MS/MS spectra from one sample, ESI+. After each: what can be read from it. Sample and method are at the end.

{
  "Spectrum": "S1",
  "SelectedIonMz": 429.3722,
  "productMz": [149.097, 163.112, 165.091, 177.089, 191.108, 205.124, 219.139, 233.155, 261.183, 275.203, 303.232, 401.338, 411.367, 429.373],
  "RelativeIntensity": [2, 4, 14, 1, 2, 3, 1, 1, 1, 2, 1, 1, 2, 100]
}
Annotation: Candidate ion formulas, none certain: C29H49O2+, score 0.62. Under C29H49O2+: peaks explained: 303.232 C20H31O2+, 261.183 C17H25O2+, 219.139 C14H19O2+, 165.091 C10H13O2+, 163.112 C11H15O+. Observed at 5.5 min.

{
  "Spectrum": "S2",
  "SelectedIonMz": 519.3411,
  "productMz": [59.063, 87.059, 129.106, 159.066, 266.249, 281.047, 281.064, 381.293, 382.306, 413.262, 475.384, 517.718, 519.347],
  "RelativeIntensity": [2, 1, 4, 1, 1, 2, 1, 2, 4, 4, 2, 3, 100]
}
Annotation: Ion formula probably C29H52KO5+. This ion alone may not settle the call. Observed at 5.5 min.

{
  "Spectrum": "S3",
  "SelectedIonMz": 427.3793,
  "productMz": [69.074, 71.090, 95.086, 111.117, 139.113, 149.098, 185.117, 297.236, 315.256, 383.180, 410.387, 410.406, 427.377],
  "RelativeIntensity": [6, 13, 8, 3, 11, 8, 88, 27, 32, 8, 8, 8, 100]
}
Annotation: C26H51O4+; most likely C26H50O4 as [M+H]+. No structure assigned. This scan alone may not settle the call. Observed at 5.6 min.
Peak assignments: 427.377 = C26H51O4+ precursor; 185.117 = C10H17O3+; 139.113 = C9H15O+; 95.086 = C7H11+
Ranked candidates for C26H50O4 [M+H]+: Dioctyl sebacate, CCCCCCCCOC(=O)CCCCCCCCC(=O)OCCCCCCCC 0.30; bis (2ethylhexyl) sebacate, CCCCC(CC)COC(=O)CCCCCCCCC(=O)OCC(CC)CCCC 0.07; 10-O-(2-ethylhexyl) 1-O-octyl decanedioate, CCCCCCCCOC(=O)CCCCCCCCC(=O)OCC(CC)CCCC 0.05; bis(6-methylheptyl) decanedioate, CC(C)CCCCCOC(=O)CCCCCCCCC(=O)OCCCCCC(C)C 0.03; not listed 0.55

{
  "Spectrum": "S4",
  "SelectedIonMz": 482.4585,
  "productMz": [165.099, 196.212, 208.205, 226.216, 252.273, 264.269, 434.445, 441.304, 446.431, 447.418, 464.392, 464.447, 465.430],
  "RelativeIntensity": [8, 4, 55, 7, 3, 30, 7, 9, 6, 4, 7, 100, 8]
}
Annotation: A weak lead: Cer 30:1;O2, C30H59NO3, [M+H]+. Observed at 5.6 min.
Peak assignments: 465.430 = C30H57O3+; 464.447 = C30H58NO2+; 264.269 = C18H34N+; 226.216 = C14H28NO+; 208.205 = C14H26N+

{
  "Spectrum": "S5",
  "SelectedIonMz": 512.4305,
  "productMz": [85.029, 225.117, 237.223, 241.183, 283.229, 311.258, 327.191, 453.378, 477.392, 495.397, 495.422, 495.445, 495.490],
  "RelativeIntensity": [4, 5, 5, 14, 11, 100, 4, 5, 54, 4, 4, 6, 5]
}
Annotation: Losses from the precursor: H2O + NH3 to 477.392. Candidate ion formulas, none certain: C30H58NO5+, score 0.63. Under C30H58NO5+: fragment formulas: 477.392 C30H53O4+, 311.258 C19H35O3+. Observed at 5.6 min.

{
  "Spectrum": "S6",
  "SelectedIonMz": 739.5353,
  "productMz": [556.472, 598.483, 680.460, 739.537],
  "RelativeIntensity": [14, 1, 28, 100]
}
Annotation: Likely the lipid SM 34:2;O3 (C39H77N2O7P, [M+Na]+). Observed at 5.6 min.
Peak assignments: 739.537 = C39H77N2NaO7P+ precursor; 680.460 = C36H68NNaO7P+

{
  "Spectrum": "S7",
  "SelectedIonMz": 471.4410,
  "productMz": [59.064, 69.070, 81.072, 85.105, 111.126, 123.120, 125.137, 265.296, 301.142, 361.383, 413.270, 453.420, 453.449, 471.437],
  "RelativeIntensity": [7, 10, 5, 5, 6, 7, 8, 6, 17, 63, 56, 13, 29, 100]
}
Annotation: Ion formula probably C29H59O4+. Observed at 5.6 min.

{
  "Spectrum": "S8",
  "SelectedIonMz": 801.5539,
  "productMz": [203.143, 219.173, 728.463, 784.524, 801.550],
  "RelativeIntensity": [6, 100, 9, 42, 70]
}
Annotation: [M+NH4]+ of C48H69N3O6; best candidate, uncertain: Irganox 3114, CC(C)(C)c1cc(Cn2c(=O)n(Cc3cc(C(C)(C)C)c(O)c(C(C)(C)C)c3)c(=O)n(Cc3cc(C(C)(C)C)c(O)c(C(C)(C)C)c3)c2=O)cc(C(C)(C)C)c1O. Likely class: Benzene and substituted derivatives. Observed at 5.6 min.
Peak assignments: 801.550 = C48H73N4O6+ precursor; 784.524 = C48H70N3O6+; 728.463 = C44H62N3O6+; 219.173 = C15H23O+; 203.143 = C14H19O+
Ranked candidates for C48H69N3O6 [M+NH4]+: Irganox 3114, CC(C)(C)c1cc(Cn2c(=O)n(Cc3cc(C(C)(C)C)c(O)c(C(C)(C)C)c3)c(=O)n(Cc3cc(C(C)(C)C)c(O)c(C(C)(C)C)c3)c2=O)cc(C(C)(C)C)c1O 0.66; not listed 0.34

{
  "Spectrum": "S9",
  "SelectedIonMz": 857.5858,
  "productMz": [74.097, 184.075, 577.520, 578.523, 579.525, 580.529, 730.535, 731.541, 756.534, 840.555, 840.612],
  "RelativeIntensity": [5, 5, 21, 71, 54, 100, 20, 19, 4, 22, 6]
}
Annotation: Losses from the precursor: NH3 to 840.555. Small ions: 74.097 C4H12N+. Observed at 5.7 min.

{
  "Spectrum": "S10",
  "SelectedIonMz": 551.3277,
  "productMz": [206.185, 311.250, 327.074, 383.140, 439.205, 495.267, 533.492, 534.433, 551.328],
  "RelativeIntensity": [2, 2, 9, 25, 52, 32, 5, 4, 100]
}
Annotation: [M+H]+ of C34H47O4P; best candidate, uncertain: bis(2,4-ditert-butylphenyl) phenyl phosphate, CC(C)(C)c1ccc(OP(=O)(Oc2ccccc2)Oc2ccc(C(C)(C)C)cc2C(C)(C)C)c(C(C)(C)C)c1. Observed at 5.7 min.
Peak assignments: 551.328 = C34H48O4P+ precursor; 495.267 = C30H40O4P+; 439.205 = C26H32O4P+; 383.140 = C22H24O4P+
Ranked candidates for C34H47O4P [M+H]+: bis(2,4-ditert-butylphenyl) phenyl phosphate, CC(C)(C)c1ccc(OP(=O)(Oc2ccccc2)Oc2ccc(C(C)(C)C)cc2C(C)(C)C)c(C(C)(C)C)c1 0.54; not listed 0.46

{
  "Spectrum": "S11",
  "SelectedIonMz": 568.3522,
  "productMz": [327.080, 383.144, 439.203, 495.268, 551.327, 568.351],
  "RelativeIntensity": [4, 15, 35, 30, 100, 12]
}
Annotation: C34H51NO4P+; most likely C34H47O4P as [M+NH4]+. No structure assigned. Observed at 5.7 min.
Peak assignments: 568.351 = C34H51NO4P+ precursor; 551.327 = C34H48O4P+; 495.268 = C30H40O4P+; 439.203 = C26H32O4P+
Ranked candidates for C34H47O4P [M+NH4]+: bis(2,4-ditert-butylphenyl) phenyl phosphate, CC(C)(C)c1ccc(OP(=O)(Oc2ccccc2)Oc2ccc(C(C)(C)C)cc2C(C)(C)C)c(C(C)(C)C)c1 0.22; CC(C)(C)c1ccc(OP(=O)(Oc2ccc(C(C)(C)C)cc2)Oc2ccc(C(C)(C)C)cc2C(C)(C)C)cc1 (in silico) 0.12; not listed 0.66

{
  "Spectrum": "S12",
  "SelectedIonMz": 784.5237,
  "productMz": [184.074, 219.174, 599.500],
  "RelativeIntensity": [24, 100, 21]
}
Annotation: C48H70N3O6+; most likely C48H69N3O6 as [M+H]+. No structure assigned. Observed at 5.7 min.
Peak assignments: 219.174 = C15H23O+; 184.074 = C9H12O4+•
Ranked candidates for C48H69N3O6 [M+H]+: Irganox 3114, CC(C)(C)c1cc(Cn2c(=O)n(Cc3cc(C(C)(C)C)c(O)c(C(C)(C)C)c3)c(=O)n(Cc3cc(C(C)(C)C)c(O)c(C(C)(C)C)c3)c2=O)cc(C(C)(C)C)c1O 0.30; not listed 0.70

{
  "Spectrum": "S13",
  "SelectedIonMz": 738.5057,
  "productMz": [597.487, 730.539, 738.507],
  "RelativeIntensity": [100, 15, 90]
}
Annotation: Ion formula probably C41H73NO8P+. Likely class: Glycerophospholipids. Observed at 5.7 min.
Peak assignments: 738.507 = C41H73NO8P+ precursor; 597.487 = C39H65O4+

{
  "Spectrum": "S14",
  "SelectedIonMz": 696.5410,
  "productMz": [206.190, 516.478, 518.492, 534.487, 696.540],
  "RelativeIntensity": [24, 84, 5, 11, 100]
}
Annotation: A weak lead: HexCer 34:3;O2, C40H73NO8, [M+H]+. Observed at 5.8 min.
Peak assignments: 696.540 = C40H74NO8+ precursor; 534.487 = C34H64NO3+; 518.492 = C34H64NO2+; 516.478 = C34H62NO2+; 206.190 = C14H24N+

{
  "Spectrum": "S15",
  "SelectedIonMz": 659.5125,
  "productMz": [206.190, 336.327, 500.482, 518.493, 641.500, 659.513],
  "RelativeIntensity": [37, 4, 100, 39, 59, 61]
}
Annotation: A weak lead: PE-Cer 34:2;O2, C36H71N2O6P, [M+H]+. Observed at 5.9 min.
Peak assignments: 659.513 = C36H72N2O6P+ precursor; 641.500 = C36H70N2O5P+; 518.493 = C34H64NO2+; 500.482 = C34H62NO+; 206.190 = C14H24N+

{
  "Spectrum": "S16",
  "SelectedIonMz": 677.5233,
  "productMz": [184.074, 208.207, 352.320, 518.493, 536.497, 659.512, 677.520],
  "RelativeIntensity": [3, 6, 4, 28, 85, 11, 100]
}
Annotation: A weak lead: PE-Cer 34:1;O3, C36H73N2O7P, [M+H]+. Observed at 5.9 min.
Peak assignments: 677.520 = C36H74N2O7P+ precursor; 659.512 = C36H72N2O6P+; 518.493 = C34H64NO2+; 352.320 = C22H42NO2+; 208.207 = C14H26N+

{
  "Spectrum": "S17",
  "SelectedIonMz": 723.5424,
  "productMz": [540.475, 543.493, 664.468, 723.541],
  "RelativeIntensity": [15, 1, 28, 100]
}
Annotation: C39H77N2NaO6P+; most likely C39H77N2O6P as [M+Na]+. No structure assigned. Observed at 5.9 min.
Peak assignments: 723.541 = C39H77N2NaO6P+ precursor; 664.468 = C36H68NNaO6P+

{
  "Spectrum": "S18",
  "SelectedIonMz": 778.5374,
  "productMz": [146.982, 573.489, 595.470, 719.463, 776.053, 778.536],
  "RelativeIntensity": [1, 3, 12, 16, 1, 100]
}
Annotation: Ion formula probably C42H78NNaO8P+. Observed at 6.0 min.
Peak assignments: 778.536 = C42H78NNaO8P+ precursor; 719.463 = C39H69NaO8P+; 573.489 = C37H65O4+; 146.982 = C2H5NaO4P+

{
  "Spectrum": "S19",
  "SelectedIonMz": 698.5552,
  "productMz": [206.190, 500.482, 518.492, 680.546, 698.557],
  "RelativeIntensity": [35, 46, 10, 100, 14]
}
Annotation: A weak lead: HexCer 34:2;O2, C40H75NO8, [M+H]+. Observed at 6.0 min.
Peak assignments: 698.557 = C40H76NO8+ precursor; 680.546 = C40H74NO7+; 518.492 = C34H64NO2+; 500.482 = C34H62NO+; 206.190 = C14H24N+

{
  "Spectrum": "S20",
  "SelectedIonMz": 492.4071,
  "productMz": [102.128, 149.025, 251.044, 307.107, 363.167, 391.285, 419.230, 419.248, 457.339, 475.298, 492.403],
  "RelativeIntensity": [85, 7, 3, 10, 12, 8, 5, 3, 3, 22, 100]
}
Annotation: Ion formula probably C30H54NO4+. This scan alone may not settle the call. Observed at 6.1 min.
Peak assignments: 492.403 = C30H54NO4+ precursor; 391.285 = C24H39O4+

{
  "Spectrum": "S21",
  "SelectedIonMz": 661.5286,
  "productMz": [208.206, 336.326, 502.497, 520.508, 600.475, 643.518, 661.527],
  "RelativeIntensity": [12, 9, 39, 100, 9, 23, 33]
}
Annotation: A weak lead: PE-Cer 34:1;O2, C36H73N2O6P, [M+H]+. Observed at 6.1 min.
Peak assignments: 661.527 = C36H74N2O6P+ precursor; 643.518 = C36H72N2O5P+; 600.475 = C34H67NO5P+; 520.508 = C34H66NO2+; 502.497 = C34H64NO+; 336.326 = C22H42NO+; 208.206 = C14H26N+

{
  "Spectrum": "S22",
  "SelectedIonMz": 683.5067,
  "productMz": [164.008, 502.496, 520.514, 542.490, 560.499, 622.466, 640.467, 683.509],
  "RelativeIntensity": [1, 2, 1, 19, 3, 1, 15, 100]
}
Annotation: A weak lead: PE-Cer 34:1;O2, C36H73N2O6P, [M+Na]+. Observed at 6.1 min.
Peak assignments: 683.509 = C36H73N2NaO6P+ precursor; 640.467 = C34H68NNaO6P+; 560.499 = C34H67NNaO3+; 542.490 = C34H65NNaO2+; 164.008 = C2H8NNaO4P+

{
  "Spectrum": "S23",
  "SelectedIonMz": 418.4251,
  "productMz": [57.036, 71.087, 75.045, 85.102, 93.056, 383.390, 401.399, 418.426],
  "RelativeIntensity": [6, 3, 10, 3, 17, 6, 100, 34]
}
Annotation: Ion formula probably C25H56NO3+. This ion alone may not settle the call. Observed at 6.1 min.
Peak assignments: 418.426 = C25H56NO3+ precursor; 401.399 = C25H53O3+; 383.390 = C25H51O2+

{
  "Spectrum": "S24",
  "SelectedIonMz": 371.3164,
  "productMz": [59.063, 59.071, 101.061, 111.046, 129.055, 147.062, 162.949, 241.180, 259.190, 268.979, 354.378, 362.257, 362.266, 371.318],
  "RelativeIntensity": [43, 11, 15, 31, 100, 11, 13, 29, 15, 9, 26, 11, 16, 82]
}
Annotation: C22H43O4+; most likely C22H42O4 as [M+H]+. No structure assigned. Observed at 6.2 min.

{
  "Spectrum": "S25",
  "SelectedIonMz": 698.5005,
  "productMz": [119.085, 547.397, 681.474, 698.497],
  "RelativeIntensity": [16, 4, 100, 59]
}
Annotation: Ion formula probably C42H68NO7+. Observed at 6.2 min.
Peak assignments: 698.497 = C42H68NO7+ precursor; 681.474 = C42H65O7+; 547.397 = C33H55O6+; 119.085 = C9H11+
Ranked candidates for C42H64O7 [M+NH4]+: CCCCCCCCCCCCCCCCCC(=O)OCC(O)C1OC(c2ccc(C)c(C)c2)OC2COC(c3ccc(C)c(C)c3)OC21 0.14; not listed 0.86

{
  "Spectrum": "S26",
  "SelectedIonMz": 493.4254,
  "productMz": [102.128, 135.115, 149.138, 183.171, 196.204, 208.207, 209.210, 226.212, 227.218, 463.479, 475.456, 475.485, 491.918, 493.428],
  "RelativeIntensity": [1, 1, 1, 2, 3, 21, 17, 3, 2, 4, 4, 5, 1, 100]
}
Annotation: Ion formula probably C31H57O4+. Observed at 6.3 min.

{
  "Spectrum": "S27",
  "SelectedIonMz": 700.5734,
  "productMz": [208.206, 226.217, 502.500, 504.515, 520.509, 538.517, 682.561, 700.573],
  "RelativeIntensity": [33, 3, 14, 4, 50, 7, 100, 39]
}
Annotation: Likely the lipid HexCer 34:1;O2 (C40H77NO8, [M+H]+). Observed at 6.3 min.
Peak assignments: 700.573 = C40H78NO8+ precursor; 682.561 = C40H76NO7+; 538.517 = C34H68NO3+; 520.509 = C34H66NO2+; 502.500 = C34H64NO+; 208.206 = C14H26N+

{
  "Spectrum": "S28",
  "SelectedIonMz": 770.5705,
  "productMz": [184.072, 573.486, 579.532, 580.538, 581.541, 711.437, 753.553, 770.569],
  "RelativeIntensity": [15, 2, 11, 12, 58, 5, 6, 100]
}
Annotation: Ion formula probably C40H83NO10P+. The selected precursor is its M+2 isotope peak. Observed at 6.3 min.

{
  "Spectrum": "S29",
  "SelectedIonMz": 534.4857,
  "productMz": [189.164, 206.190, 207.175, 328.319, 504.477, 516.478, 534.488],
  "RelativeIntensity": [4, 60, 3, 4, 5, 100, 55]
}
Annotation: Likely the lipid Cer 34:3;O2 (C34H63NO3, [M+H]+). Observed at 6.3 min.
Peak assignments: 534.488 = C34H64NO3+ precursor; 516.478 = C34H62NO2+; 504.477 = C33H62NO2+; 328.319 = C20H42NO2+; 206.190 = C14H24N+

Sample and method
Run type: pooled QC
Method: QTOF positive mode
Title: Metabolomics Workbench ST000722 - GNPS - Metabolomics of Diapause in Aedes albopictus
Keywords: Metabolomics Workbench, ST000722, MS analysis
Accession: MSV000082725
